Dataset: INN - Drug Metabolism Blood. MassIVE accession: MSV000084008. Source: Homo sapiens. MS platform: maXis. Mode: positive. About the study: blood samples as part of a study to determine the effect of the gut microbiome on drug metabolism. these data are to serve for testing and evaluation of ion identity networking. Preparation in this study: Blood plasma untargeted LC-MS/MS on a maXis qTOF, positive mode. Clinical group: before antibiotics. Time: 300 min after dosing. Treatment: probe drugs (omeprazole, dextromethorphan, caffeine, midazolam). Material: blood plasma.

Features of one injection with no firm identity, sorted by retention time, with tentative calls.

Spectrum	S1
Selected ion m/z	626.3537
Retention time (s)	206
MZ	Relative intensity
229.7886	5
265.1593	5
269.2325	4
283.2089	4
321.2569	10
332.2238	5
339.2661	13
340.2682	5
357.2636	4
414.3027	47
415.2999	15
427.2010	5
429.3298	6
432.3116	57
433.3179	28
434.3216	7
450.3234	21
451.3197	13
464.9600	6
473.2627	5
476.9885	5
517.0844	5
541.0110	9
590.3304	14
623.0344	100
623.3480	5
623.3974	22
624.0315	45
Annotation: Mass differences fit 2 H2O to 590.3304, C6H8O6 to 450.3234. Ion C32H52NO11+, likely [M+H]+ of C32H51NO11; structure open. Class: Steroids and steroid derivatives.
Ranked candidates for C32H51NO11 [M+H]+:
  Glycochenodeoxycholic acid 3-glucuronide, CC(CCC(=O)NCC(=O)O)C1CCC2C3C(O)CC4CC(OC5OC(C(=O)O)C(O)C(O)C5O)CCC4(C)C3CCC12C 0.24
  CC(CCC(=O)NCC(=O)O)C1CCC2C3CCC4CC(OC5OC(C(=O)O)C(O)C(O)C5O)CCC4(C)C3CC(O)C12C (in silico) 0.05
  none of these 0.71

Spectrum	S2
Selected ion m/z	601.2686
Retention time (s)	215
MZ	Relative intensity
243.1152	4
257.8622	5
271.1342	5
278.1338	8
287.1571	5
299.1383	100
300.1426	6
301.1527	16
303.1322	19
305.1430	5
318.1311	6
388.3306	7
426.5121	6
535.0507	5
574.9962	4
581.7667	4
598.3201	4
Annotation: Best ion formula, uncertain: C33H37N4O7+. This scan alone may not settle the call.

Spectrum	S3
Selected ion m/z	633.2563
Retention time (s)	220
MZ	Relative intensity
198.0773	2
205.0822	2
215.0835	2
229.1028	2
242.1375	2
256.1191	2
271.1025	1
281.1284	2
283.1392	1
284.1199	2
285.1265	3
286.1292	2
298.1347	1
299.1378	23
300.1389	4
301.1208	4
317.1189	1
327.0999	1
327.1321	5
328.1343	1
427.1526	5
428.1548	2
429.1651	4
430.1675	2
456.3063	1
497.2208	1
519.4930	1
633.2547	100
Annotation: Best ion formula, uncertain: C33H37N4O9+.

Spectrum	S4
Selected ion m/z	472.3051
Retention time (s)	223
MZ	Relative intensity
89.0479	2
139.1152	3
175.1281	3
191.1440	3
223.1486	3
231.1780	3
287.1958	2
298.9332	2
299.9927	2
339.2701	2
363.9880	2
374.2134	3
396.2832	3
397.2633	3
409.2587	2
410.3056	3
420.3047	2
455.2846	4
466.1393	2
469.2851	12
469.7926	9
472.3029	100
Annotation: The ion is C26H43NNaO5+. Another ion of the same compound would help confirm this.

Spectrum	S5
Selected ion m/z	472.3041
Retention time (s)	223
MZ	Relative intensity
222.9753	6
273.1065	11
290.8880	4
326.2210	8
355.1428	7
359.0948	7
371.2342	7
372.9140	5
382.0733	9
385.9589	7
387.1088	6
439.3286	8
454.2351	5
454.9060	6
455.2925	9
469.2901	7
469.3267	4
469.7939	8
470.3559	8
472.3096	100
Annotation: The ion is C26H43NNaO5+. Another ion of the same compound would help confirm this.

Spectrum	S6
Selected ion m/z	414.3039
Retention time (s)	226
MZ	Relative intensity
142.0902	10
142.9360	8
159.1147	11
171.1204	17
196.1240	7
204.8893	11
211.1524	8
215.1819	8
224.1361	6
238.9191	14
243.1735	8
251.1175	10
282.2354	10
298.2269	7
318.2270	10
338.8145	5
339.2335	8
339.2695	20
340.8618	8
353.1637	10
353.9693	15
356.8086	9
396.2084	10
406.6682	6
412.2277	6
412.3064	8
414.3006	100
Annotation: Mass differences fit C2H5NO2 to 339.2695. Best ion formula, uncertain: C26H40NO3+. This scan alone may not settle the call.

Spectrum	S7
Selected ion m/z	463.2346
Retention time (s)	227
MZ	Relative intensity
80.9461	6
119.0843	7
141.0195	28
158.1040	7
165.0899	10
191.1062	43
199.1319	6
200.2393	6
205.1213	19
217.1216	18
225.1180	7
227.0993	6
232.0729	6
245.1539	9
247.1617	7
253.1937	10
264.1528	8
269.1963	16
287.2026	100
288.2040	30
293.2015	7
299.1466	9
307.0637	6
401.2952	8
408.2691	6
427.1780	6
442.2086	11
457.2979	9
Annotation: Mass differences fit C6H8O6 to 287.2026. Best ion formula, uncertain: C25H35O8+. This scan alone may not settle the call.

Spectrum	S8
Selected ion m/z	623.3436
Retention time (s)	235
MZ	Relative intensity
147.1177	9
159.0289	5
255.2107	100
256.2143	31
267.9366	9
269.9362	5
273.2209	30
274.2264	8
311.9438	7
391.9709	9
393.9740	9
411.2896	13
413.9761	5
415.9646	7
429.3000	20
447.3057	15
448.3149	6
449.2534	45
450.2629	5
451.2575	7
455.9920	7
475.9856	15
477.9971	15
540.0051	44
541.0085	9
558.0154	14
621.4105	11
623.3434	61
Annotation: Ion C33H51O11+, likely [M+H]+ of C33H50O11; structure open. Class: Steroids and steroid derivatives.
Ranked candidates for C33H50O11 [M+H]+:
  CC1C2C(CC3C4CCC5CC(OC6OC(C(=O)O)C(O)C(O)C6O)CCC5(C)C4CCC32C)OC12CCC(C(=O)O)CO2 (in silico) 0.12
  none of these 0.88

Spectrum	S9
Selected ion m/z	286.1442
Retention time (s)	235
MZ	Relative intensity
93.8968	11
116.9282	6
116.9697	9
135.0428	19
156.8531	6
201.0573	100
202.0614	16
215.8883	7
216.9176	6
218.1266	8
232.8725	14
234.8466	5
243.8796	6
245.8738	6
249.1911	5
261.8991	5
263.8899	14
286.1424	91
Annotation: Best ion formula, uncertain: C17H20NO3+.

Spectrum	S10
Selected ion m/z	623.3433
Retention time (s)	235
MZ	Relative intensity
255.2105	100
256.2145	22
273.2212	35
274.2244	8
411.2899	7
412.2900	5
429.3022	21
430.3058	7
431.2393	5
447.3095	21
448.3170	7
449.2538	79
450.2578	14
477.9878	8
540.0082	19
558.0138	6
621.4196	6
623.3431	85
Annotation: Mass differences fit C6H8O6 to 447.3095. Ion C33H51O11+, likely [M+H]+ of C33H50O11; structure open. Class: Steroids and steroid derivatives.
Ranked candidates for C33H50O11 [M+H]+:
  CC1C2C(CC3C4CCC5CC(OC6OC(C(=O)O)C(O)C(O)C6O)CCC5(C)C4CCC32C)OC12CCC(C(=O)O)CO2 (in silico) 0.12
  none of these 0.88

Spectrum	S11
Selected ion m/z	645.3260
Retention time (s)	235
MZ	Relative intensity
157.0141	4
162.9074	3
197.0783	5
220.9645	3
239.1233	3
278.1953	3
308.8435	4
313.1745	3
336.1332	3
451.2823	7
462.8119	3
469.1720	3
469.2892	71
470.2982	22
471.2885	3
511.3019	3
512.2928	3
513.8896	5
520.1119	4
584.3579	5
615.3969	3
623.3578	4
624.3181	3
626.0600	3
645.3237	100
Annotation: Mass differences fit C6H8O6 to 469.2892. Best ion formula, uncertain: C33H50NaO11+.

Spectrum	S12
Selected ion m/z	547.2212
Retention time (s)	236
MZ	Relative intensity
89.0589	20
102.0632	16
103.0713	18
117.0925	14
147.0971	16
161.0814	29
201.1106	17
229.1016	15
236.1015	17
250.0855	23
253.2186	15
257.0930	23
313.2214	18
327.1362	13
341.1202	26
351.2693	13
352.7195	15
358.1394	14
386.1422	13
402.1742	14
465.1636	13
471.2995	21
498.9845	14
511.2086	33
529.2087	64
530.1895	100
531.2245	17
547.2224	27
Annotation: Mass differences fit H2O to 529.2087. By mass alone: 89.0589 C4H9O2+. Possible markers: 89.0589 (polyethylene glycol unit).

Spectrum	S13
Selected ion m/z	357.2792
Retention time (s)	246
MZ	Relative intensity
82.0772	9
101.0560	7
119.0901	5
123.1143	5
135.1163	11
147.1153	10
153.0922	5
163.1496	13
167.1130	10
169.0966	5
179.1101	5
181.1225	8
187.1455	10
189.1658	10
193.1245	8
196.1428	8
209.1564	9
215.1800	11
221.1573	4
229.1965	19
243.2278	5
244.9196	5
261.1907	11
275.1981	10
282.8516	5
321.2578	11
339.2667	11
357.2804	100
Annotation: Mass differences fit H2O to 339.2667, 2 H2O to 321.2578. Best ion formula, uncertain: C24H37O2+.

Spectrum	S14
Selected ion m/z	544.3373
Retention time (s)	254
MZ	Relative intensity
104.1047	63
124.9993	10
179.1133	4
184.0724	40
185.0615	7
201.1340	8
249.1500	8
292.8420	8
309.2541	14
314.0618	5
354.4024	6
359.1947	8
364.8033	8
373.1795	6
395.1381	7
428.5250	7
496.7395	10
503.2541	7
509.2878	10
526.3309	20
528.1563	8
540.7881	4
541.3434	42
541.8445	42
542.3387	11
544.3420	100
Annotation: Mass differences fit H2O to 526.3309. Best ion formula, uncertain: C28H51NO7P+.

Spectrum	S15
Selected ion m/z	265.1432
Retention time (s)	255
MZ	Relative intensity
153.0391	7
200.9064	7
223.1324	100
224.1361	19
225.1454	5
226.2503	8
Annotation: Mass differences fit C2H2O to 223.1324. The ion is C15H21O4+. This scan alone may not settle the call.

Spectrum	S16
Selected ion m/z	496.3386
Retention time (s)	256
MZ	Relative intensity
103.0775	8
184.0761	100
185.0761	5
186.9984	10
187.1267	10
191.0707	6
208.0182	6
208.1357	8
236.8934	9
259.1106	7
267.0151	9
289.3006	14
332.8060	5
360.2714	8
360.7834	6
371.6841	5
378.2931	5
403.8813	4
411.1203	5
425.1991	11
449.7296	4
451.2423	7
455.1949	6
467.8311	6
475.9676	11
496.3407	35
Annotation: The ion is C24H51NO7P+. This scan alone may not settle the call.

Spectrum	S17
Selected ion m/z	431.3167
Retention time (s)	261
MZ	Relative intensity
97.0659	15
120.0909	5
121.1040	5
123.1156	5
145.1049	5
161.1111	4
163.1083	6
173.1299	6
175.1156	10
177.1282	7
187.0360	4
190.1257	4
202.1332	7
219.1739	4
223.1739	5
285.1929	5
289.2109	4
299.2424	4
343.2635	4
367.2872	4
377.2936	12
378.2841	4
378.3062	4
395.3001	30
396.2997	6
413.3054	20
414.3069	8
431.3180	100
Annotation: Mass differences fit H2O to 413.3054. The ion is C27H43O4+.

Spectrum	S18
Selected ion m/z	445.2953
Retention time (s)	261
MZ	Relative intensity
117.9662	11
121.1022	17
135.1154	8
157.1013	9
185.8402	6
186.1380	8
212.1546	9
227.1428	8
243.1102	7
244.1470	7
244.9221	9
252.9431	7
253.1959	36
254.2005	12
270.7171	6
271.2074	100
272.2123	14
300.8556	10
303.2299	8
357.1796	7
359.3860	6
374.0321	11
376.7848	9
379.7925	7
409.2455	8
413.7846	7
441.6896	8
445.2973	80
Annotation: Best ion formula, uncertain: C27H41O5+.
Ranked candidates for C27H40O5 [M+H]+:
  CC12CCC3C(CC=C4CC(OC(=O)CCCCCCC(=O)O)CCC43C)C1CCC2=O 0.31
  none of these 0.69

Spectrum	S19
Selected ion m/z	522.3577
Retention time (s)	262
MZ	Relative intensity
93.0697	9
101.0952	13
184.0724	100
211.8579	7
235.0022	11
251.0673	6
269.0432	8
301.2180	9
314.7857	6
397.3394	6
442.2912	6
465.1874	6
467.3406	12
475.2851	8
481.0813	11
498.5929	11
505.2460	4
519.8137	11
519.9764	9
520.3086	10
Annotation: The ion is C26H53NO7P+. Class: Glycerophospholipids. This scan alone may not settle the call.
